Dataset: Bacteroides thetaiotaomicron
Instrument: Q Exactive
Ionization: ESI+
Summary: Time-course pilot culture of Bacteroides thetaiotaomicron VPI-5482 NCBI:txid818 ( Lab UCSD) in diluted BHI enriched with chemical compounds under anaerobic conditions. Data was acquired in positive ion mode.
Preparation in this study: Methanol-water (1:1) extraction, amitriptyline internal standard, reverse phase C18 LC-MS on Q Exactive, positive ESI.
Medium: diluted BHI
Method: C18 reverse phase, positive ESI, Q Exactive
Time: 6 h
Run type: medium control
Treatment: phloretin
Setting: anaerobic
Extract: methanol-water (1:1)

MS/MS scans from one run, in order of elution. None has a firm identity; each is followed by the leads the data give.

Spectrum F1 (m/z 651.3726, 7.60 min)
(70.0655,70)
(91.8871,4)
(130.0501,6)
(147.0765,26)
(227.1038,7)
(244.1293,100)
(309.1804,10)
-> Tentative composition C31H51N6O9+.
Annotated peaks: 70.0655 C4H8N+; 130.0501 C5H8NO3+; 147.0765 C5H11N2O3+; 227.1038 C11H11N6+; 244.1293 C10H18N3O4+; 309.1804 C16H25N2O4+

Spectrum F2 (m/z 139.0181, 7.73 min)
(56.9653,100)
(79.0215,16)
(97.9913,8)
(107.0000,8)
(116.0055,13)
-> Likely calcium adduct ion: CaC4H7N2O+.

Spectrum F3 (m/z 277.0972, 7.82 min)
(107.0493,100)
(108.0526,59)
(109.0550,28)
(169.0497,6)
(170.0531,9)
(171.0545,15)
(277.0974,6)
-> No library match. Formula: undetermined. Fragments with one fitting formula: 107.0493 C7H7O+.

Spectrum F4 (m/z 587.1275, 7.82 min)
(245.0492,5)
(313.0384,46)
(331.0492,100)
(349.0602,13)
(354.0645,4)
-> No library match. Candidate ion formulas, none certain: C26H27N4O8S2+ 0.14.

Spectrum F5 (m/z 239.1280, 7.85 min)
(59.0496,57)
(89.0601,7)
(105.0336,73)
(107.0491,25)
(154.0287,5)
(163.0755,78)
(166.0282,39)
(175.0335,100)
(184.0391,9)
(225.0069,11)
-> Tentative composition C13H19O4+.
Annotated peaks: 59.0496 C3H7O+; 89.0601 C4H9O2+; 105.0336 C7H5O+; 107.0491 C7H7O+; 163.0755 C10H11O2+
Chance of each structure for C13H18O4 [M+H]+: 1-(2-hydroxypropoxy)propan-2-yl benzoate, CC(O)COCC(C)OC(=O)c1ccccc1, p=0.13; 3-(3-hydroxypropoxy)propyl benzoate, O=C(OCCCOCCCO)c1ccccc1, p=0.04; not listed, p=0.83

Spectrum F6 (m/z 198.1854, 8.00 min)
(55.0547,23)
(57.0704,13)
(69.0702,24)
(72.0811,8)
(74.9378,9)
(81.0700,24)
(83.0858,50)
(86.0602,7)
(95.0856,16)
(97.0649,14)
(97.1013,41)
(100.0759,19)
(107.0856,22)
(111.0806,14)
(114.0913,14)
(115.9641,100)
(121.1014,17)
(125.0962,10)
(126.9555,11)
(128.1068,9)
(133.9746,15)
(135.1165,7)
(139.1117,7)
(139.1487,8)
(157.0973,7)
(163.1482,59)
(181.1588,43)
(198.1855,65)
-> Ion formula C12H24NO+; adduct and structure open.
Annotated peaks: 55.0547 C4H7+; 57.0704 C4H9+; 69.0702 C5H9+; 72.0811 C4H10N+; 81.0700 C6H9+; 83.0858 C6H11+; 86.0602 C4H8NO+; 95.0856 C7H11+; 97.0649 C6H9O+; 97.1013 C7H13+; 100.0759 C5H10NO+; 107.0856 C8H11+; 111.0806 C7H11O+; 114.0913 C6H12NO+; 121.1014 C9H13+; 125.0962 C8H13O+; 128.1068 C7H14NO+; 135.1165 C10H15+; 139.1117 C9H15O+; 139.1487 C10H19+; 163.1482 C12H19+; 181.1588 C12H21O+; 198.1855 C12H24NO+ (precursor)

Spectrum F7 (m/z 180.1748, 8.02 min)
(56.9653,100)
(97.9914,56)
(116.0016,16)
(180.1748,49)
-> Tentative composition C12H22N+. This ion alone may not settle the call. Much of the strong signal is not assigned to this ion.

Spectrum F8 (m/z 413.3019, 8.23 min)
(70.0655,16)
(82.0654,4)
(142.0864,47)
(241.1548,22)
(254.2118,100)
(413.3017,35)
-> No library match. Candidate ion formulas, none certain: C22H41N2O5+ 0.77. The first would be C22H40N2O5 as [M+H]+. Under C22H41N2O5+: main product ions: 254.2118 C15H28NO2+, 241.1548 C12H21N2O3+, 142.0864 C7H12NO2+, 82.0654 C5H8N+, 70.0655 C4H8N+.

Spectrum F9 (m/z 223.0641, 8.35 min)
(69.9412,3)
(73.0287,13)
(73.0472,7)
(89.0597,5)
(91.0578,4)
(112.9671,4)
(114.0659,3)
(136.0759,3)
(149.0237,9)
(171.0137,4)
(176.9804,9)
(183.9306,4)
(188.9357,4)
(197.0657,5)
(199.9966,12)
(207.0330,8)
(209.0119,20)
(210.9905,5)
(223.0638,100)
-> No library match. Formula: undetermined. Fragments with one fitting formula: 136.0759 C8H10NO+, 89.0597 C4H9O2+, 73.0287 C3H5O2+. Often a marker: 136.0759 (tyrosine immonium), 89.0597 (polyethylene glycol unit); isomers are possible.

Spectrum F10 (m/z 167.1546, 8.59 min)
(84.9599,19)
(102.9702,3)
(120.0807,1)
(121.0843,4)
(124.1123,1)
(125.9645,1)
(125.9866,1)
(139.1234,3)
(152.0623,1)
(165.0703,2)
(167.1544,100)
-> Tentative composition C10H19N2+. The call may need more than this one scan.

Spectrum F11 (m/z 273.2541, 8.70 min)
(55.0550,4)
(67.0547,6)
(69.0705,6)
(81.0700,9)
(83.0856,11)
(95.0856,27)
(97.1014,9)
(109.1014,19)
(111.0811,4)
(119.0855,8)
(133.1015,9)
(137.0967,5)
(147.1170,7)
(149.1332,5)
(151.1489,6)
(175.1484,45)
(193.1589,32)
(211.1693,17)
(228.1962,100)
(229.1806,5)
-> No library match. Candidate ion formulas, none certain: C15H33N2O2+ 0.21. Losses from the precursor: C2H7N to 228.1962. Fragments with one fitting formula: 109.1014 C8H13+, 97.1014 C7H13+, 95.0856 C7H11+, 83.0856 C6H11+, 81.0700 C6H9+, 69.0705 C5H9+, 67.0547 C5H7+.

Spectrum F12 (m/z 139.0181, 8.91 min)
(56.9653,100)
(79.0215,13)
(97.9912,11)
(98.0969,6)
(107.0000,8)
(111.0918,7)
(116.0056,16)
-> Likely calcium adduct ion: CaC4H7N2O+.

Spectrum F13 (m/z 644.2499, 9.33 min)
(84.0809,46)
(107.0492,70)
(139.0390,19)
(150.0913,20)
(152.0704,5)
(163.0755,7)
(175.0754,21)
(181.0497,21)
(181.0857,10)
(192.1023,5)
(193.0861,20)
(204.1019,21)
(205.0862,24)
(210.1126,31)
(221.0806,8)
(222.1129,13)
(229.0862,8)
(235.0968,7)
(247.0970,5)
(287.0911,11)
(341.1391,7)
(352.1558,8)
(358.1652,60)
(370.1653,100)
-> Tentative composition C36H38NO10+.
Annotated peaks: 84.0809 C5H10N+; 107.0492 C7H7O+; 139.0390 C7H7O3+; 150.0913 C9H12NO+; 152.0704 C8H10NO2+; 163.0755 C10H11O2+; 175.0754 C11H11O2+; 181.0497 C9H9O4+; 181.0857 C10H13O3+; 192.1023 C11H14NO2+; 193.0861 C11H13O3+; 204.1019 C12H14NO2+; 205.0862 C12H13O3+; 210.1126 C11H16NO3+; 221.0806 C12H13O4+; 222.1129 C12H16NO3+; 229.0862 C14H13O3+; 235.0968 C13H15O4+; 247.0970 C14H15O4+; 287.0911 C16H15O5+; 341.1391 C20H21O5+; 352.1558 C21H22NO4+; 358.1652 C20H24NO5+; 370.1653 C21H24NO5+

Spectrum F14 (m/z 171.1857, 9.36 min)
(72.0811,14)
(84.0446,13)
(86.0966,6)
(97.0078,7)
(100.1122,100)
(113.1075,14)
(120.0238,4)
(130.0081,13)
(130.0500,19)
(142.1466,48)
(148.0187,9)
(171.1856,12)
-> Ion C10H23N2+, likely [M+H]+ of C10H22N2; structure open.
Annotated peaks: 72.0811 C4H10N+; 86.0966 C5H12N+; 100.1122 C6H14N+; 113.1075 C6H13N2+; 171.1856 C10H23N2+ (precursor)

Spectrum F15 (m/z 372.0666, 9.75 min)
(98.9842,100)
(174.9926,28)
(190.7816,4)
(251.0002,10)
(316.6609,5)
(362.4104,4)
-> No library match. Candidate ion formulas, none certain: C9H20NNaO11P+ 0.25.

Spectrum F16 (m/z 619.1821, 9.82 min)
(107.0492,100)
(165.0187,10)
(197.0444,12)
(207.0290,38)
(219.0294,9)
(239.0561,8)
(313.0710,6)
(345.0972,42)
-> Ion C33H31O12+, likely [M+H]+ of C33H30O12; structure open.
Annotated peaks: 107.0492 C7H7O+; 165.0187 C8H5O4+; 197.0444 C9H9O5+; 207.0290 C10H7O5+; 219.0294 C11H7O5+; 239.0561 C11H11O6+; 313.0710 C17H13O6+; 345.0972 C18H17O7+

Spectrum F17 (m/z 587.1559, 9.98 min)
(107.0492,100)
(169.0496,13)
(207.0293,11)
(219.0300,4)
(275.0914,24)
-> Tentative composition C32H27O11+.
Annotated peaks: 107.0492 C7H7O+; 169.0496 C8H9O4+; 207.0293 C10H7O5+; 275.0914 C15H15O5+

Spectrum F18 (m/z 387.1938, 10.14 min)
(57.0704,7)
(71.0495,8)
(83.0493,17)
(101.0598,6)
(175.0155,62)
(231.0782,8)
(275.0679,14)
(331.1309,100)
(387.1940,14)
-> Tentative composition C21H27N2O5+. This scan alone may not settle the call.

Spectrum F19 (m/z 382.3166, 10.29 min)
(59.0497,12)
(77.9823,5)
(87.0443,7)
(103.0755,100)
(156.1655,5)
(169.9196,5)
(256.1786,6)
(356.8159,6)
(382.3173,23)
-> Tentative composition C19H44NO6+.
Annotated peaks: 59.0497 C3H7O+; 87.0443 C4H7O2+; 103.0755 C5H11O2+; 382.3173 C19H44NO6+ (precursor)
Chance of each structure for C19H40O6 [M+NH4]+: CCCCCCCCOCCOCCOCCOCCOCCOC, p=0.40; not listed, p=0.60
